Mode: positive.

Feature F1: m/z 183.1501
m/z 183.149 [90%] precursor; 167.021 [4%]; 159.972 [15%]; 157.142 [9%]; 157.012 [3%]; 156.139 [100%] C9H18NO+; 156.090 [2%]; 140.963 [3%]; 134.055 [2%]; 113.959 [4%]; 107.087 [3%]; 98.986 [3%].
Interpretation: Likely formula C10H18N2O ([M+H]+, ion C10H19N2O+). A better scan would help confirm this. tR 274 s.

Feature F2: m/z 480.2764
m/z 480.278 [100%] precursor; 472.238 [13%]; 462.273 [78%]; 355.263 [21%] C24H35O2+; 352.127 [10%]; 343.126 [11%]; 338.281 [11%]; 338.248 [18%]; 337.268 [17%]; 317.160 [11%]; 308.100 [16%]; 307.021 [9%]; 299.147 [20%]; 290.117 [10%]; 254.204 [11%]; 209.133 [13%] C16H17+; 199.150 [23%] C12H23S+; 197.139 [18%]; 189.132 [11%] C10H21OS+; 181.090 [10%] C7H17O3S+; 163.113 [11%] C11H15O+; 161.129 [13%]; 161.091 [12%]; 153.126 [10%] C10H17O+; 149.012 [12%]; 147.103 [10%]; 136.062 [10%] C4H10NO4+; 133.083 [11%]; 131.170 [15%]; 128.016 [14%] C5H6NOS+; 127.023 [12%]; 126.023 [83%] C2H8NO3S+; 123.058 [12%]; 95.082 [9%]; 81.073 [10%]; 80.057 [12%].
Interpretation: Composition C26H42NO5S+; not identified further. Likely class: Steroids and steroid derivatives. A better scan would help confirm this. tR 307 s.

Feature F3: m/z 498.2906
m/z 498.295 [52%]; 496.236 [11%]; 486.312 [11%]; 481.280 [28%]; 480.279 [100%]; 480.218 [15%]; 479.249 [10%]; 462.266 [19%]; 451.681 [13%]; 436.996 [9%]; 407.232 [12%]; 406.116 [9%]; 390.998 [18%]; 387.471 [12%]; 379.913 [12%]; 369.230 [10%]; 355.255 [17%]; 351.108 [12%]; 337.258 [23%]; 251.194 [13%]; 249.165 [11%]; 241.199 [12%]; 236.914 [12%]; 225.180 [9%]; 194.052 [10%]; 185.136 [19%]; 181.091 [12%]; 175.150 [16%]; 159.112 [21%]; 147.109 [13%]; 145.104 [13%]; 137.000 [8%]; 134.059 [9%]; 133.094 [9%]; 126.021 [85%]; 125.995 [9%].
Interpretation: Mass differences fit H2O to 480.279, 2 H2O to 462.266. No confident formula. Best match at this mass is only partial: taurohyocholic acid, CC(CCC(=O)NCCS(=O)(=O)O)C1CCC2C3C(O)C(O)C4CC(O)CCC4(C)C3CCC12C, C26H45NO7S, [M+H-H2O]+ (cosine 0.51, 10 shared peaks). tR 307 s.

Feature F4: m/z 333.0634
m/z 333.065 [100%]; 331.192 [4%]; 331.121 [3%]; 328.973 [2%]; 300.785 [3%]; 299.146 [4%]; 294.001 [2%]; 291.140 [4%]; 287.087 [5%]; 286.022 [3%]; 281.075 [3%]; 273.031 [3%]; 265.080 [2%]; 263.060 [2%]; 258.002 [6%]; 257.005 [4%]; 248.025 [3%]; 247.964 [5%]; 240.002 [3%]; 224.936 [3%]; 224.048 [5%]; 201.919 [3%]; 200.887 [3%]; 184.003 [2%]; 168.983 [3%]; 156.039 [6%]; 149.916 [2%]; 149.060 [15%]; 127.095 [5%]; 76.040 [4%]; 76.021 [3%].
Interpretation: Composition C12H14N4NaO4S+; not identified further. This ion alone may not settle the call. tR 290 s.

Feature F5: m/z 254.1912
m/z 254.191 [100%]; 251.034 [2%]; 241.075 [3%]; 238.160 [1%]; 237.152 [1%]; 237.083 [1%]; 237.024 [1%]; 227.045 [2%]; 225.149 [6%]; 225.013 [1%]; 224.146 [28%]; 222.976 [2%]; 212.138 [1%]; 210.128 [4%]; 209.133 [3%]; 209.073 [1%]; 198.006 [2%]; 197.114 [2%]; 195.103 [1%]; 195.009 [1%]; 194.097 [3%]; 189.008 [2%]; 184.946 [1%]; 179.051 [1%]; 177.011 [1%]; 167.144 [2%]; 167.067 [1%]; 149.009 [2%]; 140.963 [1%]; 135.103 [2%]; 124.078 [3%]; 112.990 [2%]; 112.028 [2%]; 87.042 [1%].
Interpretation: Best ion formula, uncertain: C18H24N+. tR 317 s.

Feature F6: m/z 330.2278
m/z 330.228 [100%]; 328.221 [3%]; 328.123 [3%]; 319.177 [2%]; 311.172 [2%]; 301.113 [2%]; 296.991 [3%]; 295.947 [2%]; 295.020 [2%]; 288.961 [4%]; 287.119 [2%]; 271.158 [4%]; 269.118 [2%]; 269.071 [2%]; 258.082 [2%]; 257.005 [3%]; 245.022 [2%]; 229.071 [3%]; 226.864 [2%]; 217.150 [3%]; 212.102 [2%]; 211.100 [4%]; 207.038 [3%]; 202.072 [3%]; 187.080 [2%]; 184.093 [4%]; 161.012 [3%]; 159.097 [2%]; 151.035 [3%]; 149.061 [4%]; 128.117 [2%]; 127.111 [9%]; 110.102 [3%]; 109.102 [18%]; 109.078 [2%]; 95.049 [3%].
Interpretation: Best ion formula, uncertain: C17H32NO5+. tR 283 s.

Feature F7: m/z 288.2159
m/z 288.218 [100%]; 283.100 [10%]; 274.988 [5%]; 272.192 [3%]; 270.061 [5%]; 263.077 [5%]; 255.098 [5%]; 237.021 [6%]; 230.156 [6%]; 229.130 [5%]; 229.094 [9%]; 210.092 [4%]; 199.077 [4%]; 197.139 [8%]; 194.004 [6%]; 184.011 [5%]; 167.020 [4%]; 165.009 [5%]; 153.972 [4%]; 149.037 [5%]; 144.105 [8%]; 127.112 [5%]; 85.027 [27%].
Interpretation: Best ion formula, uncertain: C15H30NO4+. A better scan would help confirm this. tR 310 s.

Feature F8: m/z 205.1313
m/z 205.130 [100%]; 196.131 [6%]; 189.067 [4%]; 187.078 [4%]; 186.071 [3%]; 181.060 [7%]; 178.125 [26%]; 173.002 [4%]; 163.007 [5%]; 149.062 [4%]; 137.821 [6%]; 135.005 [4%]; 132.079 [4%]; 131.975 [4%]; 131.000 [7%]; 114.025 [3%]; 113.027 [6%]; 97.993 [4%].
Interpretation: Composition C10H18N2NaO+; not identified further. This ion alone may not settle the call. tR 275 s.

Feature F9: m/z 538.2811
m/z 538.282 [100%] precursor; 536.238 [8%]; 521.290 [4%]; 520.264 [23%]; 508.260 [7%]; 503.265 [13%]; 502.259 [23%]; 490.139 [4%]; 486.527 [4%]; 485.264 [4%]; 480.271 [10%] C24H43NNaO5S+; 461.499 [4%]; 461.114 [5%]; 445.793 [4%]; 426.702 [4%]; 414.270 [8%] C22H40NO4S+; 413.304 [4%] C25H42NaO3+; 412.453 [4%]; 410.243 [4%]; 395.249 [4%]; 393.086 [5%]; 377.248 [4%]; 376.279 [4%]; 373.190 [4%]; 360.123 [5%]; 355.231 [4%] C20H35O3S+; 348.980 [4%]; 324.122 [4%] C14H23NNaO4S+; 288.087 [4%]; 254.088 [4%]; 231.943 [6%]; 211.102 [4%]; 148.003 [51%]; 140.985 [4%] C2H5O5S+; 126.021 [8%] C2H8NO3S+; 84.079 [5%].
Interpretation: [M+Na]+ of C26H45NO7S; a weak lead is Taurocholic acid, CC(CCC(=O)NCCS(=O)(=O)O)C1CCC2C3C(O)CC4CC(O)CCC4(C)C3CC(O)C12C or something close to it. Likely class: Steroids and steroid derivatives. tR 307 s.

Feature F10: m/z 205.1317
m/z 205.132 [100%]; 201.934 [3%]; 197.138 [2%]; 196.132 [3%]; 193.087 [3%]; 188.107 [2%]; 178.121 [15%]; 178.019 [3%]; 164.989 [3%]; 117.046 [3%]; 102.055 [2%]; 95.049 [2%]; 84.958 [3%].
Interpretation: Composition C10H18N2NaO+; not identified further. This ion alone may not settle the call. tR 273 s.

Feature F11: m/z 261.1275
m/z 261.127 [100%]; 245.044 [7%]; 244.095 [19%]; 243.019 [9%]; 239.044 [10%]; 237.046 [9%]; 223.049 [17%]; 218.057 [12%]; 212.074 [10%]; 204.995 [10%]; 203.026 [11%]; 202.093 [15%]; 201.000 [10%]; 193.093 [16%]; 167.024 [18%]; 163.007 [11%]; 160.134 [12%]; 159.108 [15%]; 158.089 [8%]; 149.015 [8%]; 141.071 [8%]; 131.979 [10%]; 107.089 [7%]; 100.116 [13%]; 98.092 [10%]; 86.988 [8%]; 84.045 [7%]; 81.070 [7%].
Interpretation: Best ion formula, uncertain: C11H21N2O3S+. A better scan would help confirm this. tR 272 s.

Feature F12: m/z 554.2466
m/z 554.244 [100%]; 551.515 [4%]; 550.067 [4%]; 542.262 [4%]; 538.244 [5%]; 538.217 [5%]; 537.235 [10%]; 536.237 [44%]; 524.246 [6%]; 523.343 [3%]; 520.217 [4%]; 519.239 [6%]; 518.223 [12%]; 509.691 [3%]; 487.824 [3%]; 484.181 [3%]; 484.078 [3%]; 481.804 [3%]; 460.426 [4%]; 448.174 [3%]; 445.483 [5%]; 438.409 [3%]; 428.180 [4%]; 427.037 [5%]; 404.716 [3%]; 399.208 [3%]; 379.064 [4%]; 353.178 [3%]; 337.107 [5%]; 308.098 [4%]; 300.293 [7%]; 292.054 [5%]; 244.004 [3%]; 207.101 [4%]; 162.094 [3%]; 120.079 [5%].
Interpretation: Mass differences fit H2O to 536.237, 2 H2O to 518.223. No confident formula. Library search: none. tR 308 s.

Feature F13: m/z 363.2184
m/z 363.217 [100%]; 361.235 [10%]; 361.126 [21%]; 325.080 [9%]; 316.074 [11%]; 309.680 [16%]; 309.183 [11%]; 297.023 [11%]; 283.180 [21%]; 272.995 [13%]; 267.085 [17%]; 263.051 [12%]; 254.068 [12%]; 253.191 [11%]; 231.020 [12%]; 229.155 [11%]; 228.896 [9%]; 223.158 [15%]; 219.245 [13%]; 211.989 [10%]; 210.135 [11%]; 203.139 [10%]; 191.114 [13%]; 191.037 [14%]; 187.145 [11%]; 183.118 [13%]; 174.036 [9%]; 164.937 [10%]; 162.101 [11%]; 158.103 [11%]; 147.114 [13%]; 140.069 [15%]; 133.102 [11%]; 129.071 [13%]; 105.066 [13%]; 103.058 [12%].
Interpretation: Best ion formula, uncertain: C21H31O5+. A better scan would help confirm this. Much of the strong signal is not assigned to this ion. tR 326 s.

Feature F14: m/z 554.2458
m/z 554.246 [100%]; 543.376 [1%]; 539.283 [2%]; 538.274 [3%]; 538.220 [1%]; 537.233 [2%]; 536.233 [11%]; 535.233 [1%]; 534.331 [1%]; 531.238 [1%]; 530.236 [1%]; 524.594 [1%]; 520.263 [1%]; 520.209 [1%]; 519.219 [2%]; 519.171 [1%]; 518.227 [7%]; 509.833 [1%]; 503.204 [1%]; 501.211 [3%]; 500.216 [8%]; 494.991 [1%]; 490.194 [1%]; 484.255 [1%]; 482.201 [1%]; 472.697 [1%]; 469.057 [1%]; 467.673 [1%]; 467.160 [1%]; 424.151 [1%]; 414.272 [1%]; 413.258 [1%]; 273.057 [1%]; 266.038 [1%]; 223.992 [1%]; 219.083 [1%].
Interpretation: Mass differences fit H2O to 536.233, 2 H2O to 518.227, 3 H2O to 500.216. Ranked ion formulas (unconfirmed): C27H37N3NaO8+, score 0.21; C27H35F3N3O6+, score 0.11. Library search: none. tR 336 s.

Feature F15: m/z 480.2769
m/z 480.279 [100%] precursor; 463.260 [32%]; 462.264 [68%] C26H40NO4S+; 440.241 [11%]; 417.660 [12%]; 400.835 [11%]; 378.157 [15%]; 364.754 [13%]; 355.260 [20%] C24H35O2+; 337.251 [35%] C24H33O+; 334.124 [15%]; 332.123 [12%]; 327.229 [11%] C22H31O2+; 319.243 [11%]; 318.041 [12%]; 299.140 [14%]; 268.110 [10%]; 265.000 [13%]; 262.171 [13%]; 213.169 [11%] C13H25S+; 211.146 [14%]; 210.140 [18%]; 199.143 [12%]; 196.118 [12%] C7H18NO5+; 175.148 [16%] C13H19+; 174.183 [13%]; 166.058 [11%]; 161.104 [14%]; 153.001 [13%] C7H5O2S+; 152.054 [14%]; 147.117 [15%] C11H15+; 145.099 [20%]; 127.021 [11%] C6H7OS+; 126.021 [53%] C2H8NO3S+; 85.063 [11%] C5H9O+; 85.025 [14%].
Interpretation: Best ion formula, uncertain: C26H42NO5S+. Likely class: Steroids and steroid derivatives. Possibly formed in the source. tR 309 s.

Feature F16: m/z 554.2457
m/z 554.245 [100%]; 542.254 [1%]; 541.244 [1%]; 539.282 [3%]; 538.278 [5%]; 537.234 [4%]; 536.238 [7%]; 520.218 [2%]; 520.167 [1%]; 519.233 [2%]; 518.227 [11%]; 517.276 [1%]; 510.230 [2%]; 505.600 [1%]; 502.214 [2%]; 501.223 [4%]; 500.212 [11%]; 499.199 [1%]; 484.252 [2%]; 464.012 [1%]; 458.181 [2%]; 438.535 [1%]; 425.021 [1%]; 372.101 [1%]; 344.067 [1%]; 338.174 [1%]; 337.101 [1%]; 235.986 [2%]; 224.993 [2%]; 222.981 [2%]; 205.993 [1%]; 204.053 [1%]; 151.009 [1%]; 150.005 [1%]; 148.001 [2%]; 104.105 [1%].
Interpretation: Mass differences fit H2O to 536.238, 2 H2O to 518.227, 3 H2O to 500.212. No confident formula. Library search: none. tR 335 s.

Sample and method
Organism or sample type: Mus musculus
MS platform: Bruker impact HD (Q-TOF)
Sample metadata: time: embryonic day 17.5; material: fetal liver
Title: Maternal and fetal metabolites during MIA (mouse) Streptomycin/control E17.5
